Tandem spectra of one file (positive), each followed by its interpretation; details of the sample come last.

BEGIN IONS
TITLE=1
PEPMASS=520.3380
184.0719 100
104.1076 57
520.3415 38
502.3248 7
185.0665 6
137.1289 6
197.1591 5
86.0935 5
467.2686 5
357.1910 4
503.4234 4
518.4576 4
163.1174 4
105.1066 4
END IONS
A weak lead: LPC 18:2, C26H50NO7P, [M+H]+. Observed at 925 s.
Fragment ions: 104.1076 C5H14NO+; 184.0719 C5H15NO4P+; 502.3248 C26H49NO6P+; 520.3415 precursor

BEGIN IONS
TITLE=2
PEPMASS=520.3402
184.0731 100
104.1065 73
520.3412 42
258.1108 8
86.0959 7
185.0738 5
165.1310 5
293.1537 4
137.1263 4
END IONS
A weak lead: LPC 18:2, C26H50NO7P, [M+H]+. Observed at 925 s.
Fragment ions: 86.0959 C5H12N+; 104.1065 C5H14NO+; 184.0731 C5H15NO4P+; 293.1537 C13H26O5P+; 520.3412 precursor

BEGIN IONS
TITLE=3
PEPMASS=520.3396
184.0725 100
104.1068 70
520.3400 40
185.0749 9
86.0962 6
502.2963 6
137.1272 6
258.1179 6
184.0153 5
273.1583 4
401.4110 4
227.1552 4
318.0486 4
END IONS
A weak lead: LPC 18:2, C26H50NO7P, [M+H]+. Observed at 926 s.
Fragment ions: 86.0962 C5H12N+; 104.1068 C5H14NO+; 184.0153 C7H7NO3P+; 184.0725 C5H15NO4P+; 273.1583 C14H26O3P+; 520.3400 precursor

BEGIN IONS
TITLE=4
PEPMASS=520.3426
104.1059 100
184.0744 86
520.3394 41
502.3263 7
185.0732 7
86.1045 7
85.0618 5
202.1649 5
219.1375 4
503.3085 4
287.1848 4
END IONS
Likely formula C26H50NO7P ([M+H]+, ion C26H51NO7P+). Likely class: Glycerophospholipids. A better scan would help confirm this. Observed at 926 s.
Fragment ions: 104.1059 C5H14NO+; 219.1375 C14H19O2+; 502.3263 C26H49NO6P+; 503.3085 C26H48O7P+; 520.3394 precursor

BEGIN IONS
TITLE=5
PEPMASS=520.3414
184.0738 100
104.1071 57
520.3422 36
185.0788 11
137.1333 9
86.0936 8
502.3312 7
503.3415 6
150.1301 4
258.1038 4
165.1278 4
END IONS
Likely formula C26H50NO7P ([M+H]+, ion C26H51NO7P+). Likely class: Glycerophospholipids. Observed at 927 s.
Fragment ions: 104.1071 C5H14NO+; 137.1333 C10H17+; 165.1278 C11H17O+; 502.3312 C26H49NO6P+; 520.3422 precursor

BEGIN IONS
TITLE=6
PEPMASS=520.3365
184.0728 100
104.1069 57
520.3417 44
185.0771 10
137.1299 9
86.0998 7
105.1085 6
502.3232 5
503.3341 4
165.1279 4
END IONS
A weak lead: LPC 18:2, C26H50NO7P, [M+H]+. Observed at 927 s.
Fragment ions: 104.1069 C5H14NO+; 184.0728 C5H15NO4P+; 502.3232 C26H49NO6P+; 520.3417 precursor

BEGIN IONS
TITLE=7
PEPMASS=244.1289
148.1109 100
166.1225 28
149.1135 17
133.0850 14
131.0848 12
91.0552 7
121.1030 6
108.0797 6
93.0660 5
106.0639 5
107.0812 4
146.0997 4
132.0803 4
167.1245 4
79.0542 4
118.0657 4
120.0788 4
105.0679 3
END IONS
Tentative composition C15H18NO2+. Observed at 1000 s.
Fragment ions: 91.0552 C7H7+; 106.0639 C7H8N+; 108.0797 C7H10N+; 121.1030 C9H13+; 131.0848 C10H11+; 132.0803 C9H10N+; 148.1109 C10H14N+

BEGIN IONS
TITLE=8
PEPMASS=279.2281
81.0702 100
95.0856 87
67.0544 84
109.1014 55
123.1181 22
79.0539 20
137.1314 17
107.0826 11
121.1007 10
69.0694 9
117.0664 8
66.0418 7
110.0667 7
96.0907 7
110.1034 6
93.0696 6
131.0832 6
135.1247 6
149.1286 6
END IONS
Tentative composition C18H31O2+. A better scan would help confirm this. Observed at 1147 s.
Fragment ions: 67.0544 C5H7+; 69.0694 C5H9+; 79.0539 C6H7+; 81.0702 C6H9+; 93.0696 C7H9+; 95.0856 C7H11+; 109.1014 C8H13+; 121.1007 C9H13+; 123.1181 C9H15+; 137.1314 C10H17+

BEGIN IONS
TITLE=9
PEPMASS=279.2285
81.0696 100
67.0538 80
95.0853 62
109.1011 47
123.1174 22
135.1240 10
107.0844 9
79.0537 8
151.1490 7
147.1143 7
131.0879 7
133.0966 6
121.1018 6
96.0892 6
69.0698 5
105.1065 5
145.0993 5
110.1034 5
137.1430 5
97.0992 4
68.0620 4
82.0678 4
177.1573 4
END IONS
Tentative composition C18H31O2+. A better scan would help confirm this. Observed at 1147 s.
Fragment ions: 67.0538 C5H7+; 69.0698 C5H9+; 79.0537 C6H7+; 81.0696 C6H9+; 95.0853 C7H11+; 97.0992 C7H13+; 107.0844 C8H11+; 109.1011 C8H13+; 121.1018 C9H13+; 123.1174 C9H15+; 145.0993 C11H13+; 151.1490 C11H19+

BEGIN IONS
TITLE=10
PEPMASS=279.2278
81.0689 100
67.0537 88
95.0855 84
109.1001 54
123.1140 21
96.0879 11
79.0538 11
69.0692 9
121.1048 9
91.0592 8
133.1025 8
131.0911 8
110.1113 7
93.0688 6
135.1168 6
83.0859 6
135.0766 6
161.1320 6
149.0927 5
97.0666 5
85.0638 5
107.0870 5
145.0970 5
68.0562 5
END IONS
A weak lead: FA 18:3, C18H30O2, [M+H]+. Observed at 1149 s.
Fragment ions: 67.0537 C5H7+; 69.0692 C5H9+; 79.0538 C6H7+; 81.0689 C6H9+; 83.0859 C6H11+; 85.0638 C5H9O+; 93.0688 C7H9+; 95.0855 C7H11+; 107.0870 C8H11+; 109.1001 C8H13+; 133.1025 C10H13+; 135.1168 C10H15+; 161.1320 C12H17+

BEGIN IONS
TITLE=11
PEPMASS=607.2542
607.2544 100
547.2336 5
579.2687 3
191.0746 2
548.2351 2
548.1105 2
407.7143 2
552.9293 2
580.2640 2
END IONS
Tentative composition C32H40NaO10+. A better scan would help confirm this. Observed at 1150 s.

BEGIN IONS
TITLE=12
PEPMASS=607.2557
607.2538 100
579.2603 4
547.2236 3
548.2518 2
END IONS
Tentative composition C32H40NaO10+. A better scan would help confirm this. Observed at 1152 s.
Fragment ions: 547.2236 C30H36NaO8+; 579.2603 C31H40NaO9+; 607.2538 precursor

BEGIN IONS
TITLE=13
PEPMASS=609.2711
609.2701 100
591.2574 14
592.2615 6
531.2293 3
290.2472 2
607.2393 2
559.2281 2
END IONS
Tentative composition C32H42NaO10+. A better scan would help confirm this. Observed at 1237 s.
Fragment ions: 531.2293 C30H36NaO7+; 591.2574 C32H40NaO9+; 609.2701 precursor

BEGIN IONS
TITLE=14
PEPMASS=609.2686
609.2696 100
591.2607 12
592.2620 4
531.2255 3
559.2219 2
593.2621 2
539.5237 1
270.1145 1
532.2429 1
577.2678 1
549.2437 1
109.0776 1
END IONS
Tentative composition C32H42NaO10+. A better scan would help confirm this. Observed at 1237 s.
Fragment ions: 549.2437 C30H38NaO8+; 591.2607 C32H40NaO9+; 609.2696 precursor

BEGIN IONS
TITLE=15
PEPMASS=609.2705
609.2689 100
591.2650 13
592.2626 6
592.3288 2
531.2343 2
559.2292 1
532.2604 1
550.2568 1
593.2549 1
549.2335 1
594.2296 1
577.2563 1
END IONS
Tentative composition C32H42NaO10+. A better scan would help confirm this. Observed at 1239 s.

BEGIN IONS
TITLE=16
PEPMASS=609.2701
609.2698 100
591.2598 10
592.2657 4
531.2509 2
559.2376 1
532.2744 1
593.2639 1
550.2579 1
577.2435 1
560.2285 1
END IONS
Tentative composition C32H42NaO10+. A better scan would help confirm this. Observed at 1239 s.
Fragment ions: 577.2435 C31H38NaO9+; 591.2598 C32H40NaO9+; 609.2698 precursor

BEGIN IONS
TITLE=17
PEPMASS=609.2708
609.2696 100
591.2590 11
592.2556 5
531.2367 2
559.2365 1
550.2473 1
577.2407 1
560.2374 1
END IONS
Tentative composition C32H42NaO10+. A better scan would help confirm this. Observed at 1240 s.
Fragment ions: 577.2407 C31H38NaO9+; 591.2590 C32H40NaO9+; 609.2696 precursor

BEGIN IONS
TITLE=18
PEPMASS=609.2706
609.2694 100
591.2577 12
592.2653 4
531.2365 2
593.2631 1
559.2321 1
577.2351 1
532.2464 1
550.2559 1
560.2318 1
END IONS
Tentative composition C32H42NaO10+. A better scan would help confirm this. Observed at 1240 s.
Fragment ions: 577.2351 C31H38NaO9+; 591.2577 C32H40NaO9+; 609.2694 precursor

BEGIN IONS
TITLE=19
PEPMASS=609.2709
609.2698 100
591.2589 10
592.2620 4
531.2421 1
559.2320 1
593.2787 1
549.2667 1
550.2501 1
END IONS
Tentative composition C32H42NaO10+. A better scan would help confirm this. Observed at 1241 s.
Fragment ions: 531.2421 C32H35O7+; 591.2589 C32H40NaO9+; 609.2698 precursor

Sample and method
Sample origin: Myoporum boninense
MS platform: micrOTOF-Q II
Setting: widespread
Phylogenetic clade: ag
Material: leaf extract
Study: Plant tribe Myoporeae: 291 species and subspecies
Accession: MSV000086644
